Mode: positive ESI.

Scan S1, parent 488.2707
    [83.0605, 7] "C4H7N2+"
    [84.0450, 5] "C4H6NO+"
    [84.0804, 6] "C5H10N+"
    [86.0962, 21] "C5H12N+"
    [102.0571, 6]
    [110.0735, 12]
    [116.0674, 5]
    [132.1008, 15] "C6H14NO2+"
    [136.0757, 17] "C8H10NO+"
    [156.0993, 15]
    [181.0591, 5]
    [183.1089, 7] "C4H15N4O4+"
    [183.1470, 6]
    [186.1228, 12] "C8H16N3O2+"
    [196.1448, 6] "C10H18N3O+"
    [197.1279, 17] "C10H17N2O2+"
    [197.1636, 5] "C11H21N2O+"
    [200.1413, 5]
    [201.1223, 100] "C9H17N2O3+"
    [202.1244, 11]
    [205.1694, 5] "C13H21N2+"
    [215.1364, 8]
    [226.1189, 5] "C10H16N3O3+"
    [229.1187, 9] "C10H17N2O4+"
    [242.1503, 55] "C11H20N3O3+"
    [243.1334, 22] "C11H19N2O4+"
    [260.1623, 7]
    [265.1255, 5]
Assignment: C21H38N5O8+; most likely C21H37N5O8 as [M+H]+. No structure assigned. Confidence 0.90. RT = 3.4 min

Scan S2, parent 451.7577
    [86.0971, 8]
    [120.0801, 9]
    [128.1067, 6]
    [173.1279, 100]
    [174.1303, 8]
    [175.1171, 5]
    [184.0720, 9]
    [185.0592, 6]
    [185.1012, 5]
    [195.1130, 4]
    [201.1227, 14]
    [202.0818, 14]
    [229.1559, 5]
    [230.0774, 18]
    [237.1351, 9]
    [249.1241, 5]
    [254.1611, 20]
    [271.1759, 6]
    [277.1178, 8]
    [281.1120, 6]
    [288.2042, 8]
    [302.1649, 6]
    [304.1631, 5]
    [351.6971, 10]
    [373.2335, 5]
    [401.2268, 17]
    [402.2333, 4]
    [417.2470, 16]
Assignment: Small ions: 173.1279 C8H17N2O2+, 128.1067 C7H14NO+, 120.0801 C8H10N+. RT = 3.7 min

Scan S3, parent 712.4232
    [155.0829, 5]
    [187.0705, 4] "C7H11N2O4+"
    [199.1763, 6]
    [215.1409, 5]
    [216.0952, 8]
    [225.1208, 5]
    [243.1264, 4]
    [256.1320, 7] "C16H18NO2+"
    [284.1228, 51] "C12H18N3O5+"
    [285.1259, 10]
    [300.1535, 7]
    [301.1496, 4]
    [369.2115, 12]
    [397.2055, 34] "C17H33O10+"
    [398.2394, 5] "C18H32N5O5+"
    [415.2133, 6] "C13H31N6O9+"
    [468.2371, 6]
    [486.2534, 100] "C21H36N5O8+"
    [487.2573, 28]
    [488.2521, 5]
    [510.2946, 5]
    [599.3364, 5] "C27H47N6O9+ (loss of C6H11NO)"
    [623.3680, 10]
    [650.9075, 4]
    [651.3514, 4]
    [709.4437, 6]
    [710.4404, 6]
    [712.4223, 10] "C33H58N7O10+ (precursor)"
Assignment: C33H58N7O10+; most likely C33H57N7O10 as [M+H]+. No structure assigned. Confidence 0.90. RT = 3.6 min

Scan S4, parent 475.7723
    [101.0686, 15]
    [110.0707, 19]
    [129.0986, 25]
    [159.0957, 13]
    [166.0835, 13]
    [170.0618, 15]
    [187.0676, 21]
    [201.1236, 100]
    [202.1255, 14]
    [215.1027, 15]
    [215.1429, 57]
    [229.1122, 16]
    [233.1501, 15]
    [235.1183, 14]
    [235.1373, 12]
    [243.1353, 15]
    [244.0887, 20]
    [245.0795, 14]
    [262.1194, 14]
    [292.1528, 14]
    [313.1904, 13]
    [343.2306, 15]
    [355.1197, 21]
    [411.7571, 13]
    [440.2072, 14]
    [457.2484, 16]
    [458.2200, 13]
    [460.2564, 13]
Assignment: Precursor loses CH2O2 + H2O to 411.7571. Small ions: 110.0707 C5H8N3+. Possible markers: 110.0707 (histidine immonium). RT = 3.0 min

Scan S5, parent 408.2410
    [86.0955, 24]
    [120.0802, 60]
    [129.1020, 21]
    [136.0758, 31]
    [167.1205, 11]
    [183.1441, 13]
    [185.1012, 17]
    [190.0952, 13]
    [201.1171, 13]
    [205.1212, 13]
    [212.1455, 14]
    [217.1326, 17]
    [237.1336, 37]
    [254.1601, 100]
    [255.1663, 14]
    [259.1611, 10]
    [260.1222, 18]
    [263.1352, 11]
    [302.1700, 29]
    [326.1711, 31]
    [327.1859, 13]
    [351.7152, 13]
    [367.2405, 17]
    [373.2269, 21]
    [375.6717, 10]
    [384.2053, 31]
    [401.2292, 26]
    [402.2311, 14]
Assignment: Small ions: 136.0758 C8H10NO+, 129.1020 C6H13N2O+, 120.0802 C8H10N+. Possible markers: 136.0758 (tyrosine immonium), 120.0802 (phenylalanine immonium). RT = 3.7 min

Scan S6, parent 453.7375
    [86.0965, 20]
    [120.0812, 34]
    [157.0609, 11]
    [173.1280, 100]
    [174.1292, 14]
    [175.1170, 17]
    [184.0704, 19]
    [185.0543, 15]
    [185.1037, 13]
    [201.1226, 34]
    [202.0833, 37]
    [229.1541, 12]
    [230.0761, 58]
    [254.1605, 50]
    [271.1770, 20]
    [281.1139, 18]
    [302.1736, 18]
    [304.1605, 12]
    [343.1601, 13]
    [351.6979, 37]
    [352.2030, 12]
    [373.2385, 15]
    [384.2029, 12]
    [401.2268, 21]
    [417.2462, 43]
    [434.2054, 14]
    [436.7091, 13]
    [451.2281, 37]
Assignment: Small ions: 173.1280 C8H17N2O2+, 157.0609 C6H9N2O3+, 86.0965 C5H12N+. RT = 3.7 min

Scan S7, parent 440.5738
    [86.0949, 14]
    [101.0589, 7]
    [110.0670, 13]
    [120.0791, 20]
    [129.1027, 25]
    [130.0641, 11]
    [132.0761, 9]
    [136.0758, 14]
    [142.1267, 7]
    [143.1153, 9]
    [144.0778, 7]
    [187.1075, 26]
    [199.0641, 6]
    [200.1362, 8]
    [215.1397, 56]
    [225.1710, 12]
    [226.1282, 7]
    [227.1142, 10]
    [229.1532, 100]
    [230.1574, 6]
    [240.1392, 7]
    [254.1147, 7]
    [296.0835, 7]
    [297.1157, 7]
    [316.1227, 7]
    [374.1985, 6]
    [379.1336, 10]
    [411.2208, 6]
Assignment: Small ions: 136.0758 C8H10NO+, 129.1027 C6H13N2O+. RT = 3.2 min

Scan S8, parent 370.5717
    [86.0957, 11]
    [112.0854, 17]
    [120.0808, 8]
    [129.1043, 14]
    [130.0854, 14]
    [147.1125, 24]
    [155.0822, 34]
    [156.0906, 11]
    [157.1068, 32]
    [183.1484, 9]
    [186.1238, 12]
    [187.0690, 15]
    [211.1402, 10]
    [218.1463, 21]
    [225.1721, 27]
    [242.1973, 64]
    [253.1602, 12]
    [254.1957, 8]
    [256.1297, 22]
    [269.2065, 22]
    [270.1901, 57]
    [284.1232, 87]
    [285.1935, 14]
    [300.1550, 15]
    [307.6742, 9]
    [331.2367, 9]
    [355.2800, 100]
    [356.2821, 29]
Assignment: Small ions: 147.1125 C6H15N2O2+, 120.0808 C8H10N+, 86.0957 C5H12N+. RT = 3.5 min

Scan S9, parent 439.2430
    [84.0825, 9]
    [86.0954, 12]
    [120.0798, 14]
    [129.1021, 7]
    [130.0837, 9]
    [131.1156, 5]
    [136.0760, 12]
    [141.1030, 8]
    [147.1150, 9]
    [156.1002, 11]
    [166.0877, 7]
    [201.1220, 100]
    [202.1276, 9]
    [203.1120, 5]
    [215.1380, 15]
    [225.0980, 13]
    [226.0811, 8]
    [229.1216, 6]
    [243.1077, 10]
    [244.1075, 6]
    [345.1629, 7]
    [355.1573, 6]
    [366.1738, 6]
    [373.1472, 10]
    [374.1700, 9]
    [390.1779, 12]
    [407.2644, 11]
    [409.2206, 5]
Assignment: Small ions: 136.0760 C8H10NO+, 129.1021 C6H13N2O+. RT = 3.7 min

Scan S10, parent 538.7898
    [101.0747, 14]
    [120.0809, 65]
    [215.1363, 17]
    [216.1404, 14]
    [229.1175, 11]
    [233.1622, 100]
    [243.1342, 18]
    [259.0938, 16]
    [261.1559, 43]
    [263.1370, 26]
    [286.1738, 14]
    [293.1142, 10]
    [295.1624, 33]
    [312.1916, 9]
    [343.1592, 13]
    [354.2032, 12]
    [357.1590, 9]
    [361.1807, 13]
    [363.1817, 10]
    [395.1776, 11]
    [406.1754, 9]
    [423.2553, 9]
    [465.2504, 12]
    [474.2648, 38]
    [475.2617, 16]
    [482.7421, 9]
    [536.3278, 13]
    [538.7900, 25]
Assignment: Small ions: 120.0809 C8H10N+. Possible markers: 120.0809 (phenylalanine immonium). RT = 3.7 min

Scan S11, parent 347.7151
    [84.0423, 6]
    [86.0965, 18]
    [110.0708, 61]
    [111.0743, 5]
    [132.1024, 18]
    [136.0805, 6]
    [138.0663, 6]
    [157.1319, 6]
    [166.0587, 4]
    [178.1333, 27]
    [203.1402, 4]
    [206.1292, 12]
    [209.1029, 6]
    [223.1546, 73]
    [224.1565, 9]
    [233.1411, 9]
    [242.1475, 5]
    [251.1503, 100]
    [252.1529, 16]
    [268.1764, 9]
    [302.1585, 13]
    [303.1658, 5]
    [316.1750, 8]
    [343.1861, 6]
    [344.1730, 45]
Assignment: Small ions: 110.0708 C5H8N3+, 86.0965 C5H12N+. Possible markers: 110.0708 (histidine immonium), 86.0965 (leucine or isoleucine immonium). RT = 3.7 min

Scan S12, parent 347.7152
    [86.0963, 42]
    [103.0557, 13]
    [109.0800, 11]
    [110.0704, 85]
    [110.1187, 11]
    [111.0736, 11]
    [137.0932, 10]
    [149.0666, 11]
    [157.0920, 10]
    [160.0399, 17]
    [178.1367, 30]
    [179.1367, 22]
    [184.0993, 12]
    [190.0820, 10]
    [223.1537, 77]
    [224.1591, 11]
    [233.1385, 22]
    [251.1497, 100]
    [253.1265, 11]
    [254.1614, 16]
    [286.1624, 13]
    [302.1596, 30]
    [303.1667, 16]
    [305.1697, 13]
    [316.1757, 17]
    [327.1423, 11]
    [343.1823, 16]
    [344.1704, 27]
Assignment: Small ions: 110.0704 C5H8N3+, 86.0963 C5H12N+. Possible markers: 110.0704 (histidine immonium), 86.0963 (leucine or isoleucine immonium). RT = 3.6 min

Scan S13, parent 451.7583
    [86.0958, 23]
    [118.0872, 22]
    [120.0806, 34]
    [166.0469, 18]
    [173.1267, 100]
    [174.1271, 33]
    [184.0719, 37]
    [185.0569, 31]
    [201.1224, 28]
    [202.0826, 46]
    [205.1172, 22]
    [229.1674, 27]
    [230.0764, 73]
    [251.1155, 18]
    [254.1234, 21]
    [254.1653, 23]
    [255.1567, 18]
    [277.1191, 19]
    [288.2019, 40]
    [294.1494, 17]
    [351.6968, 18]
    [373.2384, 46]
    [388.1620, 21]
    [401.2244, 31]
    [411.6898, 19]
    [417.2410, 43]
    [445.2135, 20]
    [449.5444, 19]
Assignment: Small ions: 120.0806 C8H10N+, 86.0958 C5H12N+. Possible markers: 120.0806 (phenylalanine immonium). RT = 3.7 min

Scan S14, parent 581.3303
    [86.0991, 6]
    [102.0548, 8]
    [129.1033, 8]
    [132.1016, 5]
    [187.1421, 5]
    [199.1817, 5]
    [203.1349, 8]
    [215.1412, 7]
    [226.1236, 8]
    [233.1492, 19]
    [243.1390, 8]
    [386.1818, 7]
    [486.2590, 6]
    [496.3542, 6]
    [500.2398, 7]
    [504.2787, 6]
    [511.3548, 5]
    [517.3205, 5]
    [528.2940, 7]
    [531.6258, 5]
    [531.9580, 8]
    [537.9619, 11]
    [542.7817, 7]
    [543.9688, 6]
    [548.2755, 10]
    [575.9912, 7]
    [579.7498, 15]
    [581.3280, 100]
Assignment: Small ions: 132.1016 C6H14NO2+, 102.0548 C4H8NO2+. RT = 3.9 min

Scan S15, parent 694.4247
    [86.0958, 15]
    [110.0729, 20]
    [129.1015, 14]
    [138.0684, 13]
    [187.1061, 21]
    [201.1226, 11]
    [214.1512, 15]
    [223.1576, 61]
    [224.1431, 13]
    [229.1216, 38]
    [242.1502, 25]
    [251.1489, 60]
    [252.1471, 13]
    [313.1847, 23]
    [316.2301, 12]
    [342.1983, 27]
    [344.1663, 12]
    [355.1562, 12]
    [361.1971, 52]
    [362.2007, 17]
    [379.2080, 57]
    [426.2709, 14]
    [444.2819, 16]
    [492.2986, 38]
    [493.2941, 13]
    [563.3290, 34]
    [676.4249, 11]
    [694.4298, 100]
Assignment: Small ions: 86.0958 C5H12N+. Possible markers: 86.0958 (leucine or isoleucine immonium). RT = 3.7 min

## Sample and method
Source: Homo sapiens
Instrument: maXis
Sample: extract: ethyl acetate and methanol; material: sputum; method: Bruker maXis Impact II, C18 reversed-phase LC-MS/MS; clinical group: cystic fibrosis
Project: Longitudinal CF Sputum Samples
